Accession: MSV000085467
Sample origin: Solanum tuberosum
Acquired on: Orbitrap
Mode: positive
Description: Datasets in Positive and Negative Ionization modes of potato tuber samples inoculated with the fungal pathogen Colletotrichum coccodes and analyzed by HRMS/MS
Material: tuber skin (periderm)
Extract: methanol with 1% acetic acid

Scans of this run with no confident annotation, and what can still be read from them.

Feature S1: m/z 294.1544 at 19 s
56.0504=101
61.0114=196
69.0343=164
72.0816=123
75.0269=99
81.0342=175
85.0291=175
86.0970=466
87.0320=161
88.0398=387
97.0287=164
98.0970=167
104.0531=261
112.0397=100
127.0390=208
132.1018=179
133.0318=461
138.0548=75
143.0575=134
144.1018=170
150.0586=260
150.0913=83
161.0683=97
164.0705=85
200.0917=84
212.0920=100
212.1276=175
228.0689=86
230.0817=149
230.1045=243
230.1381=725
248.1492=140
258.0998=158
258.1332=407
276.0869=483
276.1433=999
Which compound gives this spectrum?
The ion is C12H24NO7+.
Peak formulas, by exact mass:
- 56.0504: C3H6N+
- 69.0343: C4H5O+
- 72.0816: C4H10N+
- 81.0342: C5H5O+
- 85.0291: C4H5O2+
- 86.0970: C5H12N+
- 88.0398: C3H6NO2+
- 97.0287: C5H5O2+
- 98.0970: C6H12N+
- 112.0397: C5H6NO2+
- 127.0390: C6H7O3+
- 132.1018: C6H14NO2+
- 138.0548: C7H8NO2+
- 144.1018: C7H14NO2+
- 150.0913: C9H12NO+
- 164.0705: C9H10NO2+
- 200.0917: C9H14NO4+
- 212.0920: C10H14NO4+
- 212.1276: C11H18NO3+
- 230.1381: C11H20NO4+
- 248.1492: C11H22NO5+
- 258.1332: C12H20NO5+

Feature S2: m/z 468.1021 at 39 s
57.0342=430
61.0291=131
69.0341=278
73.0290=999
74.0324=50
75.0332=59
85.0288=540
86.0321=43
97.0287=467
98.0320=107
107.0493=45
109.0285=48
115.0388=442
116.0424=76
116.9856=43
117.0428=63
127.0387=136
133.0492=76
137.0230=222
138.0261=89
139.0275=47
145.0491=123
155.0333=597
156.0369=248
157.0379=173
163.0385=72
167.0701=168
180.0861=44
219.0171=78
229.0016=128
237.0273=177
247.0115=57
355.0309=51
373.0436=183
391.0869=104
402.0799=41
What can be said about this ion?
By mass alone: 115.0388 C5H7O3+, 97.0287 C5H5O2+, 85.0288 C4H5O2+, 73.0290 C3H5O2+, 69.0341 C4H5O+, 61.0291 C2H5O2+, 57.0342 C3H5O+.

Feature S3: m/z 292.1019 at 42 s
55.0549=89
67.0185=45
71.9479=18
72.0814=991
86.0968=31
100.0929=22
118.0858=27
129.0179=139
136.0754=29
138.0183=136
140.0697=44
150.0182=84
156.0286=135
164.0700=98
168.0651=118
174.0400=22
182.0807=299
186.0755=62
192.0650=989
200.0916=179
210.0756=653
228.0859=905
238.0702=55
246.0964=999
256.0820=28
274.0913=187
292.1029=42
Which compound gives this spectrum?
Ion C11H18NO8+, likely [M+H]+ of C11H17NO8; structure open.
Peak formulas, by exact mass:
- 55.0549: C4H7+
- 67.0185: C4H3O+
- 72.0814: C4H10N+
- 129.0179: C5H5O4+
- 138.0183: C6H4NO3+
- 150.0182: C7H4NO3+
- 156.0286: C6H6NO4+
- 164.0700: C9H10NO2+
- 168.0651: C8H10NO3+
- 182.0807: C9H12NO3+
- 186.0755: C8H12NO4+
- 192.0650: C10H10NO3+
- 200.0916: C9H14NO4+
- 210.0756: C10H12NO4+
- 274.0913: C11H16NO7+
- 292.1029: C11H18NO8+ (precursor)
Chance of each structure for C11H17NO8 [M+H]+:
- CC(C)C(NC(=O)CC(O)(CC(=O)O)C(=O)O)C(=O)O (in silico) 0.10
- CC(C)C(NC(=O)C(O)(CC(=O)O)CC(=O)O)C(=O)O (in silico) 0.08
- not listed 0.82

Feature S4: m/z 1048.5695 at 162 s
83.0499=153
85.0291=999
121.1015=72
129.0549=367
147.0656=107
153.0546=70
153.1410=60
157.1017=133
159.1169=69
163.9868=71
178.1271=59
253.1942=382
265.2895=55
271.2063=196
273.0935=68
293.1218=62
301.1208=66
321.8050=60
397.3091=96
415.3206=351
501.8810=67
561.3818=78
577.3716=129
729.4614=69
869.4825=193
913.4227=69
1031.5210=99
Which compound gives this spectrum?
Likely Pseudoprotodioscin, CC1=C(CCC(C)COC2OC(CO)C(O)C(O)C2O)OC2CC3C4CC=C5CC(OC6OC(CO)C(OC7OC(C)C(O)C(O)C7O)C(O)C6OC6OC(C)C(O)C(O)C6O)CCC5(C)C4CCC3(C)C12 or a close isomer (C51H82O21, [M+NH4]+).
Peak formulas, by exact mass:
- 83.0499: C5H7O+
- 85.0291: C4H5O2+
- 121.1015: C9H13+
- 129.0549: C6H9O3+
- 147.0656: C6H11O4+
- 153.0546: C8H9O3+
- 157.1017: C12H13+
- 159.1169: C12H15+
- 265.2895: C19H37+
- 271.2063: C19H27O+
- 397.3091: C27H41O2+
- 415.3206: C27H43O3+
Chance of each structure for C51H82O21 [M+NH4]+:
- Pseudoprotodioscin, CC1=C(CCC(C)COC2OC(CO)C(O)C(O)C2O)OC2CC3C4CC=C5CC(OC6OC(CO)C(OC7OC(C)C(O)C(O)C7O)C(O)C6OC6OC(C)C(O)C(O)C6O)CCC5(C)C4CCC3(C)C12 0.18
- CC1=C(CCC(C)COC2OC(CO)C(O)C(O)C2O)OC2CC3C4CC=C5CC(OC6OC(CO)C(O)C(OC7OC(C)C(O)C(O)C7O)C6OC6OC(C)C(O)C(O)C6O)CCC5(C)C4CCC3(C)C12 0.06
- CC1=C(CCC(C)COC2C(O)OC(CO)C(O)C2O)OC2CC3C4CC=C5CC(OC6OC(CO)C(OC7OC(C)C(O)C(O)C7O)C(O)C6OC6OC(C)C(O)C(O)C6O)CCC5(C)C4CCC3(C)C12 0.05
- not listed 0.71

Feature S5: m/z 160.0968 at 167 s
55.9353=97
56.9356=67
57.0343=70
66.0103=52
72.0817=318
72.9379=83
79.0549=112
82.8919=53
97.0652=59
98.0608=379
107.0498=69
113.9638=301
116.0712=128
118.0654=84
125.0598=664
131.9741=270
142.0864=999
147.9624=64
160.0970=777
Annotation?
Tentative composition C7H14NO3+.
Peak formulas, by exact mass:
- 57.0343: C3H5O+
- 72.0817: C4H10N+
- 79.0549: C6H7+
- 97.0652: C6H9O+
- 98.0608: C5H8NO+
- 107.0498: C7H7O+
- 116.0712: C5H10NO2+
- 125.0598: C7H9O2+
- 142.0864: C7H12NO2+
- 160.0970: C7H14NO3+ (precursor)

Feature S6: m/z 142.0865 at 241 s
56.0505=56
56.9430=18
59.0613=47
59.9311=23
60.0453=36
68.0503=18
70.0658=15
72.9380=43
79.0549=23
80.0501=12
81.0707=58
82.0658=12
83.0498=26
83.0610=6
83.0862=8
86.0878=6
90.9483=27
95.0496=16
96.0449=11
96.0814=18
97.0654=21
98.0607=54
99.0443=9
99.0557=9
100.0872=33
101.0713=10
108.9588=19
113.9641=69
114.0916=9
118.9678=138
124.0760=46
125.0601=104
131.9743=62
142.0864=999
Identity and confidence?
The ion is C7H12NO2+.
Peak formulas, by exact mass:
- 56.0505: C3H6N+
- 60.0453: C2H6NO+
- 68.0503: C4H6N+
- 70.0658: C4H8N+
- 79.0549: C6H7+
- 80.0501: C5H6N+
- 81.0707: C6H9+
- 82.0658: C5H8N+
- 83.0498: C5H7O+
- 83.0862: C6H11+
- 95.0496: C6H7O+
- 96.0449: C5H6NO+
- 96.0814: C6H10N+
- 97.0654: C6H9O+
- 98.0607: C5H8NO+
- 99.0443: C5H7O2+
- 114.0916: C6H12NO+
- 124.0760: C7H10NO+
- 125.0601: C7H9O2+
- 142.0864: C7H12NO2+ (precursor)
Chance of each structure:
- Icofungipen, C=C1CC(N)C(C(=O)O)C1 as [M+H]+ 0.11
- 8-azabicyclo[3.2.1]octane-1,2,7-triol, OC1CCC2CC(O)C1(O)N2 as [M+H-H2O]+ 0.09
- not listed 0.80

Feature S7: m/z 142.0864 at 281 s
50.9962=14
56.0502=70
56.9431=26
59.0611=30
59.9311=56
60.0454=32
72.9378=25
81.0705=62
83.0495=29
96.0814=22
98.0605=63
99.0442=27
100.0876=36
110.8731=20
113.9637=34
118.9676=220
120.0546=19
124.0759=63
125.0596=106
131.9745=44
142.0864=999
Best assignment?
Tentative composition C7H12NO2+. The call may need more than this one scan.
Peak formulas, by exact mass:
- 56.0502: C3H6N+
- 60.0454: C2H6NO+
- 81.0705: C6H9+
- 83.0495: C5H7O+
- 96.0814: C6H10N+
- 98.0605: C5H8NO+
- 99.0442: C5H7O2+
- 124.0759: C7H10NO+
- 125.0596: C7H9O2+
- 142.0864: C7H12NO2+ (precursor)
Chance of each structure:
- Icofungipen, C=C1CC(N)C(C(=O)O)C1 as [M+H]+ 0.06
- 8-azabicyclo[3.2.1]octane-1,2,7-triol, OC1CCC2CC(O)C1(O)N2 as [M+H-H2O]+ 0.05
- not listed 0.89

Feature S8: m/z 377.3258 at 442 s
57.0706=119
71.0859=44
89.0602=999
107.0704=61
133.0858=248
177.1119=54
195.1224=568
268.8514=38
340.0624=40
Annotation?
Tentatively 2-[2-[2-(2-tridecoxyethoxy)ethoxy]ethoxy]ethanol, CCCCCCCCCCCCCOCCOCCOCCOCCO or a related isomer (C21H44O5, [M+H]+). Likely class: Organooxygen compounds.
Peak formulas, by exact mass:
- 57.0706: C4H9+
- 71.0859: C5H11+
- 107.0704: C4H11O3+
- 195.1224: C8H19O5+
Chance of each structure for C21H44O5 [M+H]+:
- 2-[2-[2-(2-tridecoxyethoxy)ethoxy]ethoxy]ethanol, CCCCCCCCCCCCCOCCOCCOCCOCCO 0.57
- not listed 0.43

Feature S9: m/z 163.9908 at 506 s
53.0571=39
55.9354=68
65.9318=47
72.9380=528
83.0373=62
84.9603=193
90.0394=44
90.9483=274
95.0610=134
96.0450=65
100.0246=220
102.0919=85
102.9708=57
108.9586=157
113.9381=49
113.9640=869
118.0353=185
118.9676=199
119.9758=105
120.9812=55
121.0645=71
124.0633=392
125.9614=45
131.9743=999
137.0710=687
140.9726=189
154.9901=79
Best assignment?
Likely inorganic or metal-containing ion.
